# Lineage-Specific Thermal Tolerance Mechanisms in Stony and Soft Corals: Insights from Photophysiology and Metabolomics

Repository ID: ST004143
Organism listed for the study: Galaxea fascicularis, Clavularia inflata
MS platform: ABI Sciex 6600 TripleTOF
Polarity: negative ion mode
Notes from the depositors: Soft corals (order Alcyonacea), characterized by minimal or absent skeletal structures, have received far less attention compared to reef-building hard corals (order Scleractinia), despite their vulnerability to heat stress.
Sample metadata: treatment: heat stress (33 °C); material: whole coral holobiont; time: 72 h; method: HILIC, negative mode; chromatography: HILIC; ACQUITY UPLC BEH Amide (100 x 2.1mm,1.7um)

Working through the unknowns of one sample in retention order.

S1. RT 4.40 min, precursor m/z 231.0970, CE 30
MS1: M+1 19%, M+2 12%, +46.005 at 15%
59.0148 15%, 68.9946 8%, 74.0265 21%, 99.0069 5%, 101.0718 100% "C4H9N2O- (loss of C5H6O4)", 110.0254 16% "C5H4NO2- (loss of C4H11NO3)", 127.0853 11%
Call: Ion C9H15N2O5-, likely [M-H]- of C9H16N2O5; structure open. A better scan would help confirm this.

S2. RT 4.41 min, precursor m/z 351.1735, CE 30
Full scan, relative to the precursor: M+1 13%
59.0139 13% "C2H3O2-", 100.0373 5%, 119.0361 7%, 130.0875 100% "C6H12NO2-"
Call: Tentative composition C14H27N2O8-.

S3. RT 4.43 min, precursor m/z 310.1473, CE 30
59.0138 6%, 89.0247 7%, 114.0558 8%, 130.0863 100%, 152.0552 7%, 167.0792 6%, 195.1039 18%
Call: Formula candidates: C16H24NO3S- (77% of fragment height). If right, neutral C16H25NO3S, [M-H]-. Under C16H24NO3S-: fragment formulas: 130.0863 C6H12NO2-, 114.0558 C5H8NO2-, 89.0247 C3H5O3-, 59.0138 C2H3O2-. The spectrum may be mixed.

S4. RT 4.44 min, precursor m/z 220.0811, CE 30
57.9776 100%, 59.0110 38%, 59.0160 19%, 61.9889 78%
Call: Tentative composition C8H14NO6-. A better scan would help confirm this.

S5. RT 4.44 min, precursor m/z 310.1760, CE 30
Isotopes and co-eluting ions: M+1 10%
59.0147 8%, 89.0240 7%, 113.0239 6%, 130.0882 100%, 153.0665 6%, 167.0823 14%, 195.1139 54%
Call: Tentative composition C15H24N3O4-. A better scan would help confirm this.

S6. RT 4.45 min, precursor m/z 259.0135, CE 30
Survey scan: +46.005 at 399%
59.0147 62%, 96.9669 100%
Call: The ion is C6H11O9S-. A better scan would help confirm this. Some main peaks are unassigned, so the spectrum may be mixed.

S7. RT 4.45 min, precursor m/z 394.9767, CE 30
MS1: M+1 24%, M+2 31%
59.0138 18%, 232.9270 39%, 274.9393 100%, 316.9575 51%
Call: Likely inorganic or metal-containing ion.

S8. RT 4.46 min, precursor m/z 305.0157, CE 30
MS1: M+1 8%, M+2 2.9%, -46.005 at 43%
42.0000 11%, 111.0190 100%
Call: Tentative composition C7H13O11S-. This ion alone may not settle the call. Some main peaks are unassigned, so the spectrum may be mixed.
